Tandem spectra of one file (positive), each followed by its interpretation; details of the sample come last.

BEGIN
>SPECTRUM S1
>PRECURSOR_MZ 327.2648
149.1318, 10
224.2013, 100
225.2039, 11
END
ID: Likely C=CCCCCCCCCC(=O)NCCC[N+](C)(C)CC(=O)[O-] or a close isomer (C18H34N2O3, [M+H]+). Eluted at 5.1 min.
Possible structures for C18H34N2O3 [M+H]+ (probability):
C=CCCCCCCCCC(=O)NCCC[N+](C)(C)CC(=O)[O-] (0.74)
not listed (0.26)
Peaks:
224.2013 C14H26NO+
149.1318 C11H17+

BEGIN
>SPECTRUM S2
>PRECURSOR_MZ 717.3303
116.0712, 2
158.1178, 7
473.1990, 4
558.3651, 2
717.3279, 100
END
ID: Best ion formula, uncertain: C39H50NaO11+. This ion alone may not settle the call. Eluted at 5.4 min.

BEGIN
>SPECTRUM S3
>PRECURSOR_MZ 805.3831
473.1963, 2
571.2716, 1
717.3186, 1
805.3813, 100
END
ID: Best ion formula, uncertain: C38H61O18+. Eluted at 5.5 min.
Peaks:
805.3813 C38H61O18+ (precursor)
717.3186 C37H49O14+
571.2716 C28H43O12+
473.1963 C22H33O11+

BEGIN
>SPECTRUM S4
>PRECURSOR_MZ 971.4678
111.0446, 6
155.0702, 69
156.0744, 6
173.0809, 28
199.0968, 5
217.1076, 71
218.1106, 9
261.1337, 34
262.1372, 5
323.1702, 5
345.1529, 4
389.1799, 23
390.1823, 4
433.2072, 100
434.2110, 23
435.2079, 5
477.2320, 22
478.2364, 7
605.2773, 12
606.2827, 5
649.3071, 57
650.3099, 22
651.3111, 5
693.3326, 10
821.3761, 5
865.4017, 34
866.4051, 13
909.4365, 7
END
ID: Best ion formula, uncertain: C44H75O23+. This ion alone may not settle the call. Eluted at 6.0 min.
Peaks:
909.4365 C42H69O21+
865.4017 C40H65O20+
821.3761 C38H61O19+
693.3326 C32H53O16+
649.3071 C30H49O15+
605.2773 C28H45O14+
433.2072 C20H33O10+
389.1799 C18H29O9+
345.1529 C16H25O8+
323.1702 C14H27O8+
261.1337 C12H21O6+
217.1076 C10H17O5+
199.0968 C10H15O4+
173.0809 C8H13O4+
111.0446 C6H7O2+

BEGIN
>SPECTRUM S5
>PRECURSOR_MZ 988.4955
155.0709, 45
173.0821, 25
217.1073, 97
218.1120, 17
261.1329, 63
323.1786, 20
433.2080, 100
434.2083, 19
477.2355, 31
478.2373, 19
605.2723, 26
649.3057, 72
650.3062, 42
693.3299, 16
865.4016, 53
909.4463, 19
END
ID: Best ion formula, uncertain: C44H78NO23+. Eluted at 6.0 min.
Peaks:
909.4463 C39H73O23+
693.3299 C32H53O16+
650.3062 C29H48NO15+
649.3057 C30H49O15+
478.2373 C32H32NO3+
477.2355 C22H37O11+
433.2080 C20H33O10+
323.1786 C25H23+
261.1329 C12H21O6+
217.1073 C10H17O5+
173.0821 C8H13O4+

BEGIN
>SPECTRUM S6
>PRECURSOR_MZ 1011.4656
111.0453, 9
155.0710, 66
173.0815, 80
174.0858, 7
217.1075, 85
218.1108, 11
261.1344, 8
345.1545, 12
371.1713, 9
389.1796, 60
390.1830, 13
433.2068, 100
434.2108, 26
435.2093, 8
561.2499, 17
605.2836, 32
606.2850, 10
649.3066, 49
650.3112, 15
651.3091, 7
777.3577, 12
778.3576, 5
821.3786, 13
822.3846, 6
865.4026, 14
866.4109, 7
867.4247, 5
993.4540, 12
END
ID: Losses from the precursor: H2O to 993.4540, C6H10O4 to 865.4026. Eluted at 6.5 min.

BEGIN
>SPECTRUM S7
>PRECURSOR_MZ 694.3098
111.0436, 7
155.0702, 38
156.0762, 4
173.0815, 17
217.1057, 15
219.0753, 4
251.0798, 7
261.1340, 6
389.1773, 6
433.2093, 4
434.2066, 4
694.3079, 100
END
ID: Formula candidates: C34H48NO14+ (score 0.15, explains 100%). Eluted at 6.8 min.

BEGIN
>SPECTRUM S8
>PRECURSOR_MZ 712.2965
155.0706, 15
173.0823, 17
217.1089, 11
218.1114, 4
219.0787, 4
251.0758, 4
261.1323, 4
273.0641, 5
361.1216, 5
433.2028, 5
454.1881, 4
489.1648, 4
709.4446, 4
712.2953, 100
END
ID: Formula candidates: C37H46NO13+ (score 0.11, explains 94%). Eluted at 6.8 min.

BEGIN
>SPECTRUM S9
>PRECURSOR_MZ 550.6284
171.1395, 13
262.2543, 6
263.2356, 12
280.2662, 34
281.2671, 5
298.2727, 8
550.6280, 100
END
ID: Best ion formula, uncertain: C38H80N+. Eluted at 11.4 min.

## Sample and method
Organism listed for the study: Homo sapiens
MS platform: maXis
Health: no asthma
Material: child mattress dust
Data set: Mattress Dust
